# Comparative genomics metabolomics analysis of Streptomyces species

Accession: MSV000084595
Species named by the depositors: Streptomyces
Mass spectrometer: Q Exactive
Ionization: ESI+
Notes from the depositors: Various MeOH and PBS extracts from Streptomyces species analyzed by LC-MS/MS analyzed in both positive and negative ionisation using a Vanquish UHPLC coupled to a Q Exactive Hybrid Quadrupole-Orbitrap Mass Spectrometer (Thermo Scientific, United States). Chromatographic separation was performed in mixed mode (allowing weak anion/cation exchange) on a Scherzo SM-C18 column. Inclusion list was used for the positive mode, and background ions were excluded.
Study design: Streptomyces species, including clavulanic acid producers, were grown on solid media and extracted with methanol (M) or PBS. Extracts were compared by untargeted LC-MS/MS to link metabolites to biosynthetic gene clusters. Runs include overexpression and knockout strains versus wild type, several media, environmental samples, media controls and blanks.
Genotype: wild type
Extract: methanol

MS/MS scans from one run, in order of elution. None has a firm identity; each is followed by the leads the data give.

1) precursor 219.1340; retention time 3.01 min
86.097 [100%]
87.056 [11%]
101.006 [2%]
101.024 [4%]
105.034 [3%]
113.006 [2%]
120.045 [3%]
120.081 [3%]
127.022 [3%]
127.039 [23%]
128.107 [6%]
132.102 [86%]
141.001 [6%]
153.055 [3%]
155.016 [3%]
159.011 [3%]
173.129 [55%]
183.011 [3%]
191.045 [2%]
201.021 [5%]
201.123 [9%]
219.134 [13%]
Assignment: [M+H]+ of C9H18N2O4; a weak lead is Serylleucine, CC(C)CC(NC(=O)C(N)CO)C(=O)O or something close to it.
Candidates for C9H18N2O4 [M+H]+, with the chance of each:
  Serylleucine, CC(C)CC(NC(=O)C(N)CO)C(=O)O 0.69
  Ser-Ile, CCC(C)C(NC(=O)C(N)CO)C(=O)O 0.05
  none of these 0.26
Peak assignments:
  86.097 C5H12N+
  87.056 C3H7N2O+
  101.024 C4H5O3+
  127.039 C6H7O3+
  128.107 C7H14NO+
  132.102 C6H14NO2+
  173.129 C8H17N2O2+
  201.123 C9H17N2O3+
  219.134 precursor

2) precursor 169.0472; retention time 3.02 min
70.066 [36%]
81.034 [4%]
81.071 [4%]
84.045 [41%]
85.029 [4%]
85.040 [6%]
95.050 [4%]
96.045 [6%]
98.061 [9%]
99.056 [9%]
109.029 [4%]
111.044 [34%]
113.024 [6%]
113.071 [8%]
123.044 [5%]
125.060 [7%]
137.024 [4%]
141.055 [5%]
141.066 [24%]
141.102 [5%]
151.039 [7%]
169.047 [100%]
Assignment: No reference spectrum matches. No confident formula. Low-mass fragments fit 113.024 C5H5O3+, 99.056 C4H7N2O+, 96.045 C5H6NO+, 85.029 C4H5O2+.

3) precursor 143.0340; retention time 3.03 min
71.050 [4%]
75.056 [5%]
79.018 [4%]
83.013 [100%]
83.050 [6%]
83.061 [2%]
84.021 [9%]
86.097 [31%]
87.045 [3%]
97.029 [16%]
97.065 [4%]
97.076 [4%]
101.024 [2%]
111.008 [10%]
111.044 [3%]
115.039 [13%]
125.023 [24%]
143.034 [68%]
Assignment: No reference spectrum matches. No confident formula. Neutral losses: H2O to 125.023, CO to 115.039, CH2O2 to 97.029, C2H4O2 to 83.013. Low-mass fragments fit 125.023 C6H5O3+, 115.039 C5H7O3+, 111.008 C5H3O3+, 97.029 C5H5O2+, 83.050 C5H7O+, 83.013 C4H3O2+.

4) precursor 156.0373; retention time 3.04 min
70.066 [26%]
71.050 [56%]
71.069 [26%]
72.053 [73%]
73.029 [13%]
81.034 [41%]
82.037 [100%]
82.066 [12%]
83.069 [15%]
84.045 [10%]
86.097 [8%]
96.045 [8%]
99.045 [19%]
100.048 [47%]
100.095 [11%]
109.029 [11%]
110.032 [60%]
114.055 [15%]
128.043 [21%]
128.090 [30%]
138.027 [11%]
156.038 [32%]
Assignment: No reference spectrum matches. No confident formula. Neutral losses: H2O to 138.027, CO to 128.043, CH2O2 to 110.032, C2H2O3 to 82.037. Low-mass fragments fit 96.045 C5H6NO+, 84.045 C4H6NO+, 82.066 C5H8N+, 81.034 C5H5O+.

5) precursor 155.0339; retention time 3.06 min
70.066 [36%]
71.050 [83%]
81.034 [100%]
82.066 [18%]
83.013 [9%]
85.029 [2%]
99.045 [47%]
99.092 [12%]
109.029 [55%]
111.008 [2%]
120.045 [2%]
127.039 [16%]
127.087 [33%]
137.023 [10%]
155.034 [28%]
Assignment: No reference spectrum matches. No confident formula. Neutral losses: CO to 127.039, CH2O2 to 109.029, C2H2O3 to 81.034. Low-mass fragments fit 137.023 C7H5O3+, 127.039 C6H7O3+, 109.029 C6H5O2+, 99.045 C5H7O2+, 83.013 C4H3O2+, 81.034 C5H5O+.

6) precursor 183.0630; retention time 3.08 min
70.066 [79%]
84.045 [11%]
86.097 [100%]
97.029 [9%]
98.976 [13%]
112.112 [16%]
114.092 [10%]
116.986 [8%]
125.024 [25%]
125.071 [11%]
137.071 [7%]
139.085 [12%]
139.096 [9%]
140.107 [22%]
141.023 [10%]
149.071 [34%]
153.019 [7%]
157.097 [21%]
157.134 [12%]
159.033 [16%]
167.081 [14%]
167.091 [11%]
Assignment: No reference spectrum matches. No confident formula. Low-mass fragments fit 125.071 C6H9N2O+, 125.024 C6H5O3+.

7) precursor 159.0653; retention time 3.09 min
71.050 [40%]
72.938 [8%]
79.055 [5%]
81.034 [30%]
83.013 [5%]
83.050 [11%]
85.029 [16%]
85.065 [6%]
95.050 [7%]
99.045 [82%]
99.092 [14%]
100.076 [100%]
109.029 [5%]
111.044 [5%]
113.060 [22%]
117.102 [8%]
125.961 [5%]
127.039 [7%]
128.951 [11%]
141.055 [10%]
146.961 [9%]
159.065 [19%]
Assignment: C7H11O4+; most likely C7H10O4 as [M+H]+. No structure assigned.
Peak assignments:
  71.050 C4H7O+
  79.055 C6H7+
  81.034 C5H5O+
  83.013 C4H3O2+
  83.050 C5H7O+
  85.029 C4H5O2+
  85.065 C5H9O+
  95.050 C6H7O+
  99.045 C5H7O2+
  109.029 C6H5O2+
  111.044 C6H7O2+
  113.060 C6H9O2+
  127.039 C6H7O3+
  141.055 C7H9O3+
  159.065 precursor

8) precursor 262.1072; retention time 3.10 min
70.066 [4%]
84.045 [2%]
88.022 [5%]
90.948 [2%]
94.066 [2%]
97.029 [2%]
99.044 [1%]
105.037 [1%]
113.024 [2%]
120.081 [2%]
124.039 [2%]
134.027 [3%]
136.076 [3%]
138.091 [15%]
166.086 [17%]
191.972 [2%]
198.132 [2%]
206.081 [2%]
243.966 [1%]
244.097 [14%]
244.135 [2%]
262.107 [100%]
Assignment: Ion formula probably C14H16NO4+.
Peak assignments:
  70.066 C4H8N+
  84.045 C4H6NO+
  94.066 C6H8N+
  97.029 C5H5O2+
  99.044 C5H7O2+
  113.024 C5H5O3+
  120.081 C8H10N+
  124.039 C6H6NO2+
  136.076 C8H10NO+
  138.091 C8H12NO+
  166.086 C9H12NO2+
  244.097 C14H14NO3+
  262.107 precursor
